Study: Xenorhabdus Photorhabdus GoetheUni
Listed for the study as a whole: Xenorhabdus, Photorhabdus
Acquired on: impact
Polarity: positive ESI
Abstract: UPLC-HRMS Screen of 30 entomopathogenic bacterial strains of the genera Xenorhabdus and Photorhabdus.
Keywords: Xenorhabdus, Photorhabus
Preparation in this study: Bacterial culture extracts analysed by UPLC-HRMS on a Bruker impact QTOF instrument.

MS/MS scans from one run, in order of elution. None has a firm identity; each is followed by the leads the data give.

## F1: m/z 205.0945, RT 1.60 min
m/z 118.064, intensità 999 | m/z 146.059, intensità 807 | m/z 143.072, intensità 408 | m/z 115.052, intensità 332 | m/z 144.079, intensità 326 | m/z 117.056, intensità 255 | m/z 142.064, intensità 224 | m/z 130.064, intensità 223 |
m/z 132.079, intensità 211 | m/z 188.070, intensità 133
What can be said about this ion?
[M+H]+ of C11H12N2O2, probably Tryptophan, NC(Cc1c[nH]c2ccccc12)C(=O)O. Class: Indoles and derivatives.
Possible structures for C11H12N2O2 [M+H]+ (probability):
- Tryptophan, NC(Cc1c[nH]c2ccccc12)C(=O)O, p=72%
- other, p=28%
Annotated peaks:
- 115.052 C9H7+ (loss of C2H6N2O2)
- 118.064 C8H8N+ (piece *c1c[nH]c2ccccc12)
- 130.064 C9H8N+ indolylmethyl (quinolinium)
- 132.079 C9H10N+ (piece *Cc1c[nH]c2ccccc12)
- 142.064 C10H8N+ (loss of CH5NO2)
- 144.079 C10H10N+ (loss of CH3NO2)
- 146.059 C9H8NO+ (loss of C2H5NO)
- 188.070 C11H10NO2+ (loss of NH3)

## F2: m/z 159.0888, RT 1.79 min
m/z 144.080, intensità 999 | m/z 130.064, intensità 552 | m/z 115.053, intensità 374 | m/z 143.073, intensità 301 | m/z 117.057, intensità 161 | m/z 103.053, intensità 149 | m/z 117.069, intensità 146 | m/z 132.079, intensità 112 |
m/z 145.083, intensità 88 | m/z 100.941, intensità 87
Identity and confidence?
No formula scored well. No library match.

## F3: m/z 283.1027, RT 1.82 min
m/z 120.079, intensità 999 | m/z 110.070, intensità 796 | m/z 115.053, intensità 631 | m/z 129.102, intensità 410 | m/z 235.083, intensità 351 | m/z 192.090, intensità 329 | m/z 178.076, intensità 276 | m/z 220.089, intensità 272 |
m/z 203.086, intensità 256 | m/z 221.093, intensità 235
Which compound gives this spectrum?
[M+Na]+ of C14H16N2O3; probably cyclo(tyrosyl-prolyl), O=C1NC(Cc2ccc(O)cc2)C(=O)N2CCCC12 or a near isomer. Class: Carboxylic acids and derivatives. Another ion of the same compound would help confirm this.
Annotated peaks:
- 115.053 C9H7+
- 129.102 C6H13N2O+
- 235.083 C13H12N2NaO+ (loss of CH4O2)

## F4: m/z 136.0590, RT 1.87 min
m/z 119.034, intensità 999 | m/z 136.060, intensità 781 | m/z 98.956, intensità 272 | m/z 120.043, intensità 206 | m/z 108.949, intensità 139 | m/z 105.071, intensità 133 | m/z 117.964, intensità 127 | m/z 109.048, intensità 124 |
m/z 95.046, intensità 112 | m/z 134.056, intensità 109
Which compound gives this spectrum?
Losses from the precursor: HCN to 109.048. Formula candidates: C4H10NO4+ 0.19. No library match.

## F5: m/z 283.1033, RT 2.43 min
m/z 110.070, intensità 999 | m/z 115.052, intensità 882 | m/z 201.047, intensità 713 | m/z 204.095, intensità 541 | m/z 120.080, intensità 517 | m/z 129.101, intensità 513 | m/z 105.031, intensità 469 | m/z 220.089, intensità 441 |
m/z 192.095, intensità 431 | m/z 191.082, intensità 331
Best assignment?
[M+Na]+ of C14H16N2O3; probably cyclo(tyrosyl-prolyl), O=C1NC(Cc2ccc(O)cc2)C(=O)N2CCCC12 or a near isomer. Class: Carboxylic acids and derivatives. Another ion of the same compound would help confirm this.
Annotated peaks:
- 120.080 C8H10N+
- 129.101 C6H13N2O+

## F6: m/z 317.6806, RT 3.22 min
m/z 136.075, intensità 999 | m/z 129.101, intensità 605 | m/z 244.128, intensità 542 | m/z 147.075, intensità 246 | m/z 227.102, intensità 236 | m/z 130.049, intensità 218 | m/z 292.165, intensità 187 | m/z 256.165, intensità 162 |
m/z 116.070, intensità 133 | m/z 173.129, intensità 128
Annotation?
Small ions: 116.070 C5H10NO2+. No formula scored well. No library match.

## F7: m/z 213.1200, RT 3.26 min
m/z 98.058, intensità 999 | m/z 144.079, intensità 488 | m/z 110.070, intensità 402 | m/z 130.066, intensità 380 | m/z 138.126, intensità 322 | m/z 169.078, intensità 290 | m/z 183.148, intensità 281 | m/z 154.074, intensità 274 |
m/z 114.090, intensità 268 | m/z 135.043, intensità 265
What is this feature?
Formula candidates: C10H17N2O3+ 0.09. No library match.

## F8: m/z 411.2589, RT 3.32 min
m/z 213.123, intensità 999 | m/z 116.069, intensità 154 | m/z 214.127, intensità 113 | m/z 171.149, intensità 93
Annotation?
[M+H]+ of C20H34N4O5; probably CC(C)C(N)C(=O)NC(C(=O)N1CCCC1C(=O)N1CCCC1C(=O)O)C(C)C or a near isomer. Class: Polypeptides.
Possible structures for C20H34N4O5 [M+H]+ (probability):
- CC(C)C(N)C(=O)NC(C(=O)N1CCCC1C(=O)N1CCCC1C(=O)O)C(C)C, p=78%
- other, p=22%
Annotated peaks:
- 116.069 C5H10NO2+
- 171.149 C9H19N2O+
